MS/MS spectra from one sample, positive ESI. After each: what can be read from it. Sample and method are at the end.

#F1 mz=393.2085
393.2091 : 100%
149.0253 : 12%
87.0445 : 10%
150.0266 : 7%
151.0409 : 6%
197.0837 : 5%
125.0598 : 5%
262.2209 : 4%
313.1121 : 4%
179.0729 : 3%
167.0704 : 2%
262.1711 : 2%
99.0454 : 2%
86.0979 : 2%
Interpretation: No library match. No formula scored well. Low-mass fragments fit 125.0598 C7H9O2+, 87.0445 C4H7O2+. tR 2.2 min.

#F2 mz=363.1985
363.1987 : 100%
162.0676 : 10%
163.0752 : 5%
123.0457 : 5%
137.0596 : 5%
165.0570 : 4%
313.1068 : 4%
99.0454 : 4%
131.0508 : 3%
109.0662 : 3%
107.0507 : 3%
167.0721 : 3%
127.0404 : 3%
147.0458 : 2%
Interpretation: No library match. No formula scored well. tR 2.2 min.

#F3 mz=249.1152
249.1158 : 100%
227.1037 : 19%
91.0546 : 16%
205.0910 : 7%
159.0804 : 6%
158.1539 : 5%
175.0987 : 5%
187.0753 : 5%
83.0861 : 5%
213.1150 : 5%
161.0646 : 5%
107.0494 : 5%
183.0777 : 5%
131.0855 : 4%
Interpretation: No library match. No formula scored well. Low-mass fragments fit 131.0855 C10H11+, 91.0546 C7H7+, 83.0861 C6H11+. tR 2.3 min.

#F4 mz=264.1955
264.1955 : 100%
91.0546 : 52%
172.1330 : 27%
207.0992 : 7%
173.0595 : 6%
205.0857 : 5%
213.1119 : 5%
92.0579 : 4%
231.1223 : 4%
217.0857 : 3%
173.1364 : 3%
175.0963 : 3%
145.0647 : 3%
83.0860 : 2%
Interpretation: Likely formula C16H26NO2 ([M]+, ion C16H26NO2+). tR 2.3 min.
Peak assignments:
  264.1955 = C16H26NO2+ precursor
  172.1330 = C9H18NO2+ (loss of C7H8)
  145.0647 = C10H9O+
  91.0546 = C7H7+

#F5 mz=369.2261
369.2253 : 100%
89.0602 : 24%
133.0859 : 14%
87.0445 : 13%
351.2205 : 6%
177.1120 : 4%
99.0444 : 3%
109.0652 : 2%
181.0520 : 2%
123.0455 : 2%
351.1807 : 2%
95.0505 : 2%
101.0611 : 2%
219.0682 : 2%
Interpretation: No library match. Ranked ion formulas (unconfirmed): C20H33O6+, score 0.54. Under C20H33O6+: assigned ions: 177.1120 C8H17O4+, 109.0652 C7H9O+, 99.0444 C5H7O2+, 89.0602 C4H9O2+, 87.0445 C4H7O2+. tR 2.3 min.

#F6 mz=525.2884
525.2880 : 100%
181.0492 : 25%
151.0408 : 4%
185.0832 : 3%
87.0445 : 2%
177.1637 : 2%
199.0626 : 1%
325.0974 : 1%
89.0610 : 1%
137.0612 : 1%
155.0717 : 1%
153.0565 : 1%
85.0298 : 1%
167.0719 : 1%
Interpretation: [M+Na]+ of C22H46O12, probably undecaethylene glycol, OCCOCCOCCOCCOCCOCCOCCOCCOCCOCCOCCO. Class: Organooxygen compounds. Another ion of the same compound would help confirm this. tR 2.4 min.
Peak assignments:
  525.2880 = C22H46NaO12+ precursor
  181.0492 = C9H9O4+
  177.1637 = C13H21+
  87.0445 = C4H7O2+

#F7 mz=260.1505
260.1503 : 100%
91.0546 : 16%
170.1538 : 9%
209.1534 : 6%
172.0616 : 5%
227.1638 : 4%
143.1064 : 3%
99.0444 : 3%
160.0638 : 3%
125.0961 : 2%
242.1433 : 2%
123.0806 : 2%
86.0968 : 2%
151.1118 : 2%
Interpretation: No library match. No formula scored well. Low-mass fragments fit 151.1118 C10H15O+, 125.0961 C8H13O+, 123.0806 C8H11O+, 99.0444 C5H7O2+, 86.0968 C5H12N+. tR 2.6 min.

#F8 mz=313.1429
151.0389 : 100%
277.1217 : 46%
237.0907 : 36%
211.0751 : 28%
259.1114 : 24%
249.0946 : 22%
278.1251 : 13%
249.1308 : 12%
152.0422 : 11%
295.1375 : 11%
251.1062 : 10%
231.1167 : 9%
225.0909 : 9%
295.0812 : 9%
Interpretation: Reads as metal adduct ion. tR 2.6 min.

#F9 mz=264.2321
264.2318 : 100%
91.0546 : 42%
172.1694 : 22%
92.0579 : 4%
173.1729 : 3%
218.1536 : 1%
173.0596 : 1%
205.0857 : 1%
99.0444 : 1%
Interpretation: Likely formula C17H30NO ([M]+, ion C17H30NO+). Class: Benzene and substituted derivatives. tR 2.7 min.
Peak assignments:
  264.2318 = C17H30NO+ precursor
  172.1694 = C10H22NO+ (loss of C7H8)
  91.0546 = C7H7+
Structure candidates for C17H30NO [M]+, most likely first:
  C[N+](C)(CCCCCCCCO)Cc1ccccc1 (in silico), p=14%
  other, p=86%

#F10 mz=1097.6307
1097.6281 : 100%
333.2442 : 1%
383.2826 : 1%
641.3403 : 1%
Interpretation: Ion formula probably C48H98NaO25+. Another ion of the same compound would help confirm this. tR 3.0 min.

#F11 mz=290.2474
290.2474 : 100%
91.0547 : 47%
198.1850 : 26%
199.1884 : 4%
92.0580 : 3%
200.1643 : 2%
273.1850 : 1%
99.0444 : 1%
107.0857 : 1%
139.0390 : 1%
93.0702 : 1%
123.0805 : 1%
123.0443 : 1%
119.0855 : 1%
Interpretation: Likely formula C19H32NO ([M]+, ion C19H32NO+). tR 3.5 min.
Peak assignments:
  290.2474 = C19H32NO+ precursor
  198.1850 = C12H24NO+ (loss of C7H8)
  91.0547 = C7H7+
Structure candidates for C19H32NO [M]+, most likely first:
  CC(=O)CCCCCCCC[N+](C)(C)Cc1ccccc1 (in silico), p=20%
  other, p=80%

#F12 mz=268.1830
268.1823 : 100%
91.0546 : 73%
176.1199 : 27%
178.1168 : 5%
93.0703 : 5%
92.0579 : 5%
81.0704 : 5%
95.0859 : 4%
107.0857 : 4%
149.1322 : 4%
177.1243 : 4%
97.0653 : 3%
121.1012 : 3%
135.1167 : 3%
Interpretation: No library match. No formula scored well. Low-mass fragments fit 149.1322 C11H17+, 107.0857 C8H11+, 95.0859 C7H11+, 93.0703 C7H9+, 91.0546 C7H7+, 81.0704 C6H9+. tR 3.6 min.

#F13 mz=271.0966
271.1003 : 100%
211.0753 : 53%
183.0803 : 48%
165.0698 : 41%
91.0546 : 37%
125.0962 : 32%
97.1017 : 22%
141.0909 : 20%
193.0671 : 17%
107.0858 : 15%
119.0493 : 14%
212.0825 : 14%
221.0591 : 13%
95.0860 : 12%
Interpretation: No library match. No formula scored well. Losses from the precursor: C2H4O2 to 211.0753. Low-mass fragments fit 107.0858 C8H11+, 97.1017 C7H13+, 91.0546 C7H7+. tR 3.7 min.

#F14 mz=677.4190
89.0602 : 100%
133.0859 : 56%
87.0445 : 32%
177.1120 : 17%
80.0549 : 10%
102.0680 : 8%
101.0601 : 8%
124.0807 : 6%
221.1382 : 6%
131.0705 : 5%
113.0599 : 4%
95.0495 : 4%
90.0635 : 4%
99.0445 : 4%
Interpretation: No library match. No formula scored well. Low-mass fragments fit 101.0601 C5H9O2+, 89.0602 C4H9O2+, 87.0445 C4H7O2+. tR 3.7 min.

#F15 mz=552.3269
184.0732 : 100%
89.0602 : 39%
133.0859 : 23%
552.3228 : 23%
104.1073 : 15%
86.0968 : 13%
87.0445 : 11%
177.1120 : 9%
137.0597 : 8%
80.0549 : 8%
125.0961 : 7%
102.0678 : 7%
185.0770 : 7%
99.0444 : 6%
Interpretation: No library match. Ranked ion formulas (unconfirmed): C28H46N3O8+, score 0.61; C26H51NO9P+, score 0.38. If right, neutral C28H45N3O8, [M+H]+. Under C28H46N3O8+: peaks explained: 137.0597 C8H9O2+, 125.0961 C8H13O+, 104.1073 C5H14NO+, 99.0444 C5H7O2+, 87.0445 C4H7O2+, 86.0968 C5H12N+. tR 3.9 min.

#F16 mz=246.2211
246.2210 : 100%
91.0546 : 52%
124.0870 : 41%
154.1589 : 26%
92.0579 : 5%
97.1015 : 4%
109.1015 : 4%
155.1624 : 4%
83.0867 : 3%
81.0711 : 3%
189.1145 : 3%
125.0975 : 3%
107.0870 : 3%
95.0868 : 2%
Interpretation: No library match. No formula scored well. Low-mass fragments fit 154.1589 C10H20N+, 109.1015 C8H13+, 97.1015 C7H13+, 91.0546 C7H7+. tR 3.9 min.

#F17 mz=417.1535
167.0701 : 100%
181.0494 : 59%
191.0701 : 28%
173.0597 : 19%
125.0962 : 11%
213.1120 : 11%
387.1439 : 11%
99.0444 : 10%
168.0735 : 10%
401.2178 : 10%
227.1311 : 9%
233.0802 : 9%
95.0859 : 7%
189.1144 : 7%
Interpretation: Ion formula probably C22H25O8+. This scan alone may not settle the call. tR 3.9 min.
Peak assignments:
  387.1439 = C21H23O7+ (loss of CH2O)
  233.0802 = C13H13O4+
  213.1120 = C11H17O4+
  191.0701 = C11H11O3+
  181.0494 = C9H9O4+
  173.0597 = C11H9O2+
  167.0701 = C9H11O3+
  125.0962 = C8H13O+
  99.0444 = C5H7O2+
  95.0859 = C7H11+

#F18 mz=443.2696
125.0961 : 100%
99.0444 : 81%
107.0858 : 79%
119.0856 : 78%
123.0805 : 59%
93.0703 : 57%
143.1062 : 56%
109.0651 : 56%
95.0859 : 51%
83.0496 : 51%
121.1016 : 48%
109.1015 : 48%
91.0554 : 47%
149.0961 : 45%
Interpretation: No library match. Ranked ion formulas (unconfirmed): C29H35N2O2+, score 0.21. Low-mass fragments fit 149.0961 C10H13O+, 125.0961 C8H13O+, 123.0805 C8H11O+, 121.1016 C9H13+, 119.0856 C9H11+, 109.1015 C8H13+, 109.0651 C7H9O+, 107.0858 C8H11+, 99.0444 C5H7O2+, 95.0859 C7H11+, 93.0703 C7H9+, 83.0496 C5H7O+. tR 4.0 min.

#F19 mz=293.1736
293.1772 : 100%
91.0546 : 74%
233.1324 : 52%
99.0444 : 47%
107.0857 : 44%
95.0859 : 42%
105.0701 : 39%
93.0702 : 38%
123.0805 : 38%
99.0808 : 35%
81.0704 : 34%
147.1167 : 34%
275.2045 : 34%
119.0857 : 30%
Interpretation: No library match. No formula scored well. Losses from the precursor: C6H10O4 to 147.1167. Low-mass fragments fit 147.1167 C11H15+, 123.0805 C8H11O+, 119.0857 C9H11+, 107.0857 C8H11+, 105.0701 C8H9+, 99.0808 C6H11O+, 99.0444 C5H7O2+, 95.0859 C7H11+, 93.0702 C7H9+, 91.0546 C7H7+, 81.0704 C6H9+. tR 4.0 min.

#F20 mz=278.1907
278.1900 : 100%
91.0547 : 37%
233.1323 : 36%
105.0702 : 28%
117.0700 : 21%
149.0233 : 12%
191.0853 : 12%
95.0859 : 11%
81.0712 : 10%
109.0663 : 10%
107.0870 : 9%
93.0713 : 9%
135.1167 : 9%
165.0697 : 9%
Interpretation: Ion formula probably C20H24N+. tR 4.1 min.
Peak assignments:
  278.1900 = C20H24N+ precursor
  233.1323 = C18H17+ (loss of C2H7N)
  191.0853 = C15H11+ (loss of C5H13N)
  165.0697 = C13H9+
  135.1167 = C10H15+
  117.0700 = C9H9+
  105.0702 = C8H9+
  95.0859 = C7H11+
  91.0547 = C7H7+

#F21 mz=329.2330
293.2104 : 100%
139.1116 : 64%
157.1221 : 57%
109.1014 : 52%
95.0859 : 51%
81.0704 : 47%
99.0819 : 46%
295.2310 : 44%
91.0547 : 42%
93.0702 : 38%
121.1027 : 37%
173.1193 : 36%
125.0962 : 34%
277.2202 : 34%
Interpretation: Likely formula C18H32O5 ([M+H]+, ion C18H33O5+). tR 4.1 min.
Peak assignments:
  293.2104 = C18H29O3+ (loss of 2 H2O)
  157.1221 = C9H17O2+
  139.1116 = C9H15O+
  125.0962 = C8H13O+
  109.1014 = C8H13+
  95.0859 = C7H11+
  93.0702 = C7H9+
  91.0547 = C7H7+
  81.0704 = C6H9+

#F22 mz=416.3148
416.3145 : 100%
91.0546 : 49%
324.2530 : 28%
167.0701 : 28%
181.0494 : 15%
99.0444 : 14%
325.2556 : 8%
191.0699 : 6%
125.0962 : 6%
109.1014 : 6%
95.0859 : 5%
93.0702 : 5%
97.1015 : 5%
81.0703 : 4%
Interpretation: Ion formula probably C26H42NO3+. tR 4.1 min.
Peak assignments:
  416.3145 = C26H42NO3+ precursor
  324.2530 = C19H34NO3+ (loss of C7H8)
  191.0699 = C11H11O3+
  167.0701 = C9H11O3+
  125.0962 = C8H13O+
  109.1014 = C8H13+
  99.0444 = C5H7O2+
  97.1015 = C7H13+
  95.0859 = C7H11+
  93.0702 = C7H9+
  91.0546 = C7H7+
  81.0703 = C6H9+

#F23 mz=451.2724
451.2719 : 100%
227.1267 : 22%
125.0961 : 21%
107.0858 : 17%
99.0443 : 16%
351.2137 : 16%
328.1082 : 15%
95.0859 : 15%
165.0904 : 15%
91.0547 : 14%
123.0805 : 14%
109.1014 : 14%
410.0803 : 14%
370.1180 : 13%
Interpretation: Ion formula probably C21H40NO9+. The selected precursor is its M+1 isotope peak. tR 4.1 min.

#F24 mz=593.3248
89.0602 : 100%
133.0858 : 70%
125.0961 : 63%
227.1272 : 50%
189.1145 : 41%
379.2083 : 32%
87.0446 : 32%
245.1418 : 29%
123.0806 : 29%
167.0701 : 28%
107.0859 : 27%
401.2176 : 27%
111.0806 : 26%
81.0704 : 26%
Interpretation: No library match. No formula scored well. Low-mass fragments fit 125.0961 C8H13O+, 123.0806 C8H11O+, 111.0806 C7H11O+, 107.0859 C8H11+, 89.0602 C4H9O2+, 87.0446 C4H7O2+, 81.0704 C6H9+. tR 4.2 min.

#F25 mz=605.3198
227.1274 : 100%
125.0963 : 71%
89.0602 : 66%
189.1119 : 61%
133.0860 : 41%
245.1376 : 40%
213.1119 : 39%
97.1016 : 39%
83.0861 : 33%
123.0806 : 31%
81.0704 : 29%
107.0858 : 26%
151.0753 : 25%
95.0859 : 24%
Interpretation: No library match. No formula scored well. Low-mass fragments fit 125.0963 C8H13O+, 123.0806 C8H11O+, 107.0858 C8H11+, 97.1016 C7H13+, 95.0859 C7H11+, 89.0602 C4H9O2+, 83.0861 C6H11+, 81.0704 C6H9+. tR 4.3 min.

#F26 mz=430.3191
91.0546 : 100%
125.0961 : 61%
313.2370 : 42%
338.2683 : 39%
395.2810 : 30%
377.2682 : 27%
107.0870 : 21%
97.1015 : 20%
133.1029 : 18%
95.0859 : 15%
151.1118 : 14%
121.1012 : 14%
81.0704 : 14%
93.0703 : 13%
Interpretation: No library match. No formula scored well. Low-mass fragments fit 151.1118 C10H15O+, 125.0961 C8H13O+, 121.1012 C9H13+, 97.1015 C7H13+, 95.0859 C7H11+, 93.0703 C7H9+, 91.0546 C7H7+, 81.0704 C6H9+. tR 4.3 min.

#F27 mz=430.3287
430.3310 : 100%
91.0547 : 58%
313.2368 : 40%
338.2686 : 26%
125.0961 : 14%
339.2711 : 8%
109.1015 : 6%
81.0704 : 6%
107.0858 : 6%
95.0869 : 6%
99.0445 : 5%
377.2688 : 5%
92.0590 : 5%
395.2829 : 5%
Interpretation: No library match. No formula scored well. Low-mass fragments fit 125.0961 C8H13O+, 109.1015 C8H13+, 107.0858 C8H11+, 99.0445 C5H7O2+, 91.0547 C7H7+, 81.0704 C6H9+. tR 4.3 min.

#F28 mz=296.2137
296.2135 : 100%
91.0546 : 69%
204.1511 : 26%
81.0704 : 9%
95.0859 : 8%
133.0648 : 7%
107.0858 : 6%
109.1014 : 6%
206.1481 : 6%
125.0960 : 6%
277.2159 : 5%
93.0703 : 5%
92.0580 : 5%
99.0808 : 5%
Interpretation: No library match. No formula scored well. Low-mass fragments fit 109.1014 C8H13+, 107.0858 C8H11+, 95.0859 C7H11+, 93.0703 C7H9+, 91.0546 C7H7+, 81.0704 C6H9+. tR 4.4 min.

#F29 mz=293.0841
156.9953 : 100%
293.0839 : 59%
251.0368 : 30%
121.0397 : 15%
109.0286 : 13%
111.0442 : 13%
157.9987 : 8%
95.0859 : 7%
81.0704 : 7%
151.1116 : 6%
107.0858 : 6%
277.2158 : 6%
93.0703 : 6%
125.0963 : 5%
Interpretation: Tentatively 4-((4-Isopropoxyphenyl)sulfonyl)phenol, CC(C)Oc1ccc(S(=O)(=O)c2ccc(O)cc2)cc1 (C15H16O4S, [M+H]+). Class: Benzene and substituted derivatives. tR 4.4 min.
Peak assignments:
  293.0839 = C15H17O4S+ precursor
  251.0368 = C12H11O4S+ (loss of C3H6)
  156.9953 = C6H5O3S+
  125.0963 = C8H13O+
  111.0442 = C6H7O2+
  109.0286 = C6H5O2+
  107.0858 = C8H11+
  95.0859 = C7H11+
  93.0703 = C7H9+
  81.0704 = C6H9+
Structure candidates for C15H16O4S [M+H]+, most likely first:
  4-((4-Isopropoxyphenyl)sulfonyl)phenol, CC(C)Oc1ccc(S(=O)(=O)c2ccc(O)cc2)cc1, p=58%
  other, p=42%

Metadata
Source given for the study: environmental samples
Instrument: Q Exactive
Sample: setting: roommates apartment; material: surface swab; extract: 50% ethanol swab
Study: MS Human Habitat Group 4
MassIVE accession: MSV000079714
